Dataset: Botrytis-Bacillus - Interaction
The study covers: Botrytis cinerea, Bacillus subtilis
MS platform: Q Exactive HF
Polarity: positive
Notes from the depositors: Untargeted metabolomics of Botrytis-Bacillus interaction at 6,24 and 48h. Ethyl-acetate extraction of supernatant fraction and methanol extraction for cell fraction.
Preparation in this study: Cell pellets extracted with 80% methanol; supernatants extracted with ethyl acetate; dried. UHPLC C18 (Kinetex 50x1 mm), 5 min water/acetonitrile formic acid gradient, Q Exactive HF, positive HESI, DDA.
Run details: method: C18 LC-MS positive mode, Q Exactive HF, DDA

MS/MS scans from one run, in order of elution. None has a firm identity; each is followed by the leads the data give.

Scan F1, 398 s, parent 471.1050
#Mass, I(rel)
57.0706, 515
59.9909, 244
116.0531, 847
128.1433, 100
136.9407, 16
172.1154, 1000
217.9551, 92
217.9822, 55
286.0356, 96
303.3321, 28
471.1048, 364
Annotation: Probably not a sample metabolite as such: aluminium adduct ion, AlC17H25O12Na+. Estimated probability 0.61.

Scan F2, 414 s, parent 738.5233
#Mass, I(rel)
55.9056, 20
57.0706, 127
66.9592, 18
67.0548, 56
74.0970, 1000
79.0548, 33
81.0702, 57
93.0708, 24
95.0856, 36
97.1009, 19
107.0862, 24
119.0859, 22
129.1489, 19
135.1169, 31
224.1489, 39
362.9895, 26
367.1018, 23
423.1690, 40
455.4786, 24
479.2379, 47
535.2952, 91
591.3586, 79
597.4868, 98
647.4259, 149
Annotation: Fragments with one fitting formula: 81.0702 C6H9+, 74.0970 C4H12N+, 67.0548 C5H7+. No confident formula. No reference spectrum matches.

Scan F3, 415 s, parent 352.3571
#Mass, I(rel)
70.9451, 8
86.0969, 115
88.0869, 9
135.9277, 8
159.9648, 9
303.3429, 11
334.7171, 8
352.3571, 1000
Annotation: Best ion formula, uncertain: C23H46NO+. Estimated probability 0.72.
Annotated peaks: 352.3571 = C23H46NO+ precursor; 86.0969 = C5H12N+

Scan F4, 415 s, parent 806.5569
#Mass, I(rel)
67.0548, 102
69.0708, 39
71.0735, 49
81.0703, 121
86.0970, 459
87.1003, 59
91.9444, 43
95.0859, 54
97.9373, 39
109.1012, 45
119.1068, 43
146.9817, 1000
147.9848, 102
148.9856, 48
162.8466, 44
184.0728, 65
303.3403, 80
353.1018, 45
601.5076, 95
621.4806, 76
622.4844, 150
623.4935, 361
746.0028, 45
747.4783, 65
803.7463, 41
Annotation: Probably PC 36:4, C44H80NO8P, as [M+Na]+. The selected precursor is its M+2 isotope peak. Estimated probability 0.72.

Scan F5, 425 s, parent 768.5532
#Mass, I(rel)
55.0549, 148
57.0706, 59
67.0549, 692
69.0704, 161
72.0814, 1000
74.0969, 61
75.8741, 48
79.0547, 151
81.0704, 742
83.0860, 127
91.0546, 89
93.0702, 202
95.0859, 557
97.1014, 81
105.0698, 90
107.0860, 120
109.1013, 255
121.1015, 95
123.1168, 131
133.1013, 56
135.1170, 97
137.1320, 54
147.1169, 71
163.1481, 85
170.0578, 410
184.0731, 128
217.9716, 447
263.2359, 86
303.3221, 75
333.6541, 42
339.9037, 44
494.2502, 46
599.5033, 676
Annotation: Tentatively CCCCCC=CCC=CCCCCCCCC(=O)OCC(COP(=O)(O)OCCN(C)C)OC(=O)CCCCCCCC=CCC=CCCCCC or a related isomer (C43H78NO8P, [M+H]+). Likely class: Glycerophospholipids. Estimated probability 0.63.
Structure candidates for C43H78NO8P [M+H]+, most likely first: CCCCCC=CCC=CCCCCCCCC(=O)OCC(COP(=O)(O)OCCN(C)C)OC(=O)CCCCCCCC=CCC=CCCCCC: 63%; CCCCCC=CCC=CCC=CCC=CCCCCCC(=O)OCC(COP(=O)(O)OCCN(C)C)OC(=O)CCCCCCCCCCCCC: 3%; CCCCCC=CCC=CCC=CCC=CCCCCCC(=O)OC(COC(=O)CCCCCCCCCCCCC)COP(=O)(O)OCCN(C)C: 3%; not listed: 31%
Annotated peaks: 599.5033 = C39H67O4+; 184.0731 = C5H15NO4P+; 170.0578 = C4H13NO4P+; 163.1481 = C12H19+; 147.1169 = C11H15+; 137.1320 = C10H17+; 135.1170 = C10H15+; 133.1013 = C10H13+; 123.1168 = C9H15+; 121.1015 = C9H13+; 109.1013 = C8H13+; 107.0860 = C8H11+; 105.0698 = C8H9+; 97.1014 = C7H13+; 95.0859 = C7H11+; 93.0702 = C7H9+; 91.0546 = C7H7+; 83.0860 = C6H11+; 81.0704 = C6H9+; 79.0547 = C6H7+; 74.0969 = C4H12N+; 72.0814 = C4H10N+; 69.0704 = C5H9+; 67.0549 = C5H7+; 57.0706 = C4H9+; 55.0549 = C4H7+

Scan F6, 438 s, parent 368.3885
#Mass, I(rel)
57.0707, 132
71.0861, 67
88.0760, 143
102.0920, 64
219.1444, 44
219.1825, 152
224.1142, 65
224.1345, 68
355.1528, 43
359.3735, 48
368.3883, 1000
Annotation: Best ion formula, uncertain: C24H50NO+.

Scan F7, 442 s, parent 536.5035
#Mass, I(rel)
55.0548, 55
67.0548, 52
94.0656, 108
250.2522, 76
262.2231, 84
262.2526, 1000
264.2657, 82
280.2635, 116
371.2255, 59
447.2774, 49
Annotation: A weak lead: Cer 34:2;O2, C34H65NO3, [M+H]+. Estimated probability 0.51.
Annotated peaks: 280.2635 = C18H34NO+; 262.2526 = C18H32N+; 94.0656 = C6H8N+; 67.0548 = C5H7+; 55.0548 = C4H7+

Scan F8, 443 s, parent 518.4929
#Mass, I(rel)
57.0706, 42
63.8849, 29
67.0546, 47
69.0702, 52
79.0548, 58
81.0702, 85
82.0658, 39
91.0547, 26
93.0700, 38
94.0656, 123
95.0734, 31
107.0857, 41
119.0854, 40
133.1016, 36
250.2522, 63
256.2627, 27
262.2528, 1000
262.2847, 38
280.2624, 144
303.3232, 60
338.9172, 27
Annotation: A weak lead: Cer 34:2;O2, C34H65NO3, [M+H-H2O]+. Estimated probability 0.54.
Annotated peaks: 262.2528 = C18H32N+; 107.0857 = C8H11+; 94.0656 = C6H8N+; 81.0702 = C6H9+; 79.0548 = C6H7+; 69.0702 = C5H9+; 67.0546 = C5H7+; 57.0706 = C4H9+

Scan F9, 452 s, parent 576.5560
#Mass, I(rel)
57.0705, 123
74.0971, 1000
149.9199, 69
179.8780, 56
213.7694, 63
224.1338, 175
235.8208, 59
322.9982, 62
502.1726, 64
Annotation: Fragments with one fitting formula: 74.0971 C4H12N+, 57.0705 C4H9+. No confident formula. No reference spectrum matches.

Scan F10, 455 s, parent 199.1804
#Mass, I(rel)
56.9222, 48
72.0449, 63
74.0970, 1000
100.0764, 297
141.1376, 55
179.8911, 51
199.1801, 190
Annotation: Likely formula C11H22N2O ([M+H]+, ion C11H23N2O+). Estimated probability 0.82.
Structure candidates for C11H22N2O [M+H]+, most likely first: 3-cyclohexyl-1,1-diethylurea, CCN(CC)C(=O)NC1CCCCC1: 19%; not listed: 81%
Annotated peaks: 199.1801 = C11H23N2O+ precursor; 100.0764 = C5H10NO+ loss of C6H13N; 74.0970 = C4H12N+; 72.0449 = C3H6NO+

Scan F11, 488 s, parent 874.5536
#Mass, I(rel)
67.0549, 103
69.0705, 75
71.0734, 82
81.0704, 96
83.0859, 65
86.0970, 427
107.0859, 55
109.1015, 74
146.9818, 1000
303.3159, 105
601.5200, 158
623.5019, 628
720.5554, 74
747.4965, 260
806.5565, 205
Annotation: Fragments with one fitting formula: 109.1015 C8H13+, 107.0859 C8H11+, 86.0970 C5H12N+, 83.0859 C6H11+, 81.0704 C6H9+, 69.0705 C5H9+. Commonly read as 86.0970 (leucine or isoleucine immonium), though other structures fit. No confident formula. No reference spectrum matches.

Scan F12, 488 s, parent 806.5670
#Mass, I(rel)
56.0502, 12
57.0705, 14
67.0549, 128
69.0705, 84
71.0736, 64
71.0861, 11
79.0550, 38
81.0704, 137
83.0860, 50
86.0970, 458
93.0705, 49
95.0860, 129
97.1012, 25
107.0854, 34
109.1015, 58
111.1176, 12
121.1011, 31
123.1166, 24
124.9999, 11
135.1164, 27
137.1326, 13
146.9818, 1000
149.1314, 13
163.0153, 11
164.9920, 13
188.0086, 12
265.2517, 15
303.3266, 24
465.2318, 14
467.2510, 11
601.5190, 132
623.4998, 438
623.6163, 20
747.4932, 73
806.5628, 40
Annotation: Likely formula C44H82NO8P ([M+Na]+, ion C44H82NNaO8P+). Likely class: Glycerophospholipids. Estimated probability 0.83.
Annotated peaks: 806.5628 = C44H82NNaO8P+ precursor; 747.4932 = C41H73NaO8P+ loss of C3H9N; 146.9818 = C2H5NaO4P+; 109.1015 = C8H13+; 95.0860 = C7H11+; 93.0705 = C7H9+; 86.0970 = C5H12N+; 83.0860 = C6H11+; 81.0704 = C6H9+; 69.0705 = C5H9+; 67.0549 = C5H7+

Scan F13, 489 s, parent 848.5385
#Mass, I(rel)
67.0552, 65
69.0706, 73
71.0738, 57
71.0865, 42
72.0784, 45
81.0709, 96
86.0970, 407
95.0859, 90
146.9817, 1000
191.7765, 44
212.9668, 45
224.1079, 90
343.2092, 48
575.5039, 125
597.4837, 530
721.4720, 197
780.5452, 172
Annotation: Fragments with one fitting formula: 95.0859 C7H11+, 86.0970 C5H12N+. Commonly read as 86.0970 (leucine or isoleucine immonium), though other structures fit. No confident formula. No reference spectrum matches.

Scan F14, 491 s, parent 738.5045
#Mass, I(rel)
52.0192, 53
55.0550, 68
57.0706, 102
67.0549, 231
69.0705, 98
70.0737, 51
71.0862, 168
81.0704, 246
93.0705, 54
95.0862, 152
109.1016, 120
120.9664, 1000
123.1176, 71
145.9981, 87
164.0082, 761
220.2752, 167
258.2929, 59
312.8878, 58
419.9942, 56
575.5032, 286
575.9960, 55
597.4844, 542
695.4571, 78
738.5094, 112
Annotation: Composition C39H74NNaO8P+; not identified further. Likely class: Glycerophospholipids. Estimated probability 0.93.
Annotated peaks: 738.5094 = C39H74NNaO8P+ precursor; 164.0082 = C2H8NNaO4P+; 145.9981 = C2H6NNaO3P+; 123.1176 = C9H15+; 109.1016 = C8H13+; 95.0862 = C7H11+; 93.0705 = C7H9+; 81.0704 = C6H9+; 71.0862 = C5H11+; 69.0705 = C5H9+; 67.0549 = C5H7+; 57.0706 = C4H9+; 55.0550 = C4H7+; 52.0192 = C3H2N+

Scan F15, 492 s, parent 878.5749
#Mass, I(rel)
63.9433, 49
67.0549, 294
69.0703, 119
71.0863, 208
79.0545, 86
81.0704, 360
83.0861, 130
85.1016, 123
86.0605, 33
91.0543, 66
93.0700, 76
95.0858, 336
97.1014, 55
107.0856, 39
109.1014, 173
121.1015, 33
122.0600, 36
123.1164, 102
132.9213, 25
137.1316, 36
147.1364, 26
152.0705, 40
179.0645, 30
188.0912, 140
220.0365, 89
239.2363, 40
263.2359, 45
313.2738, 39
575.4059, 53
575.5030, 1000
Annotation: Tentatively CCCCCC=CCC=CCCCCCCCC(=O)OC(COC(=O)CCCCCCCCCCCCCCC)COP(=O)(O)OCCNCC1(O)OCC(O)C(O)C1O or a related isomer (C45H84NO13P, [M+H]+). Likely class: Glycerophospholipids. Estimated probability 0.51.
Structure candidates for C45H84NO13P [M+H]+, most likely first: CCCCCC=CCC=CCCCCCCCC(=O)OC(COC(=O)CCCCCCCCCCCCCCC)COP(=O)(O)OCCNCC1(O)OCC(O)C(O)C1O: 51%; not listed: 49%
Annotated peaks: 575.5030 = C37H67O4+; 220.0365 = C7H11NO5P+; 188.0912 = C8H14NO4+; 152.0705 = C8H10NO2+; 123.1164 = C9H15+; 109.1014 = C8H13+; 97.1014 = C7H13+; 95.0858 = C7H11+; 93.0700 = C7H9+; 91.0543 = C7H7+; 85.1016 = C6H13+; 83.0861 = C6H11+; 81.0704 = C6H9+; 79.0545 = C6H7+; 71.0863 = C5H11+; 69.0703 = C5H9+; 67.0549 = C5H7+

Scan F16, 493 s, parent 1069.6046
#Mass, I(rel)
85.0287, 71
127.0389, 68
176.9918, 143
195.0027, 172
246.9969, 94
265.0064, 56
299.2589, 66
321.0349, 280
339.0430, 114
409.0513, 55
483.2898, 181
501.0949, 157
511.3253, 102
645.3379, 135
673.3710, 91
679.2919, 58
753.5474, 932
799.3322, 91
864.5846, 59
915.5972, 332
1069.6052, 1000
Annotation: Best ion formula, uncertain: C50H95NaO20P+. Estimated probability 0.59.
Annotated peaks: 1069.6052 = C50H95NaO20P+ precursor; 679.2919 = C25H53NaO17P+; 673.3710 = C32H59NaO11P+; 645.3379 = C30H55NaO11P+; 511.3253 = C26H48NaO8+; 483.2898 = C33H39O3+; 299.2589 = C18H35O3+; 195.0027 = C3H9NaO6P+; 176.9918 = C3H7NaO5P+; 127.0389 = C6H7O3+; 85.0287 = C4H5O2+
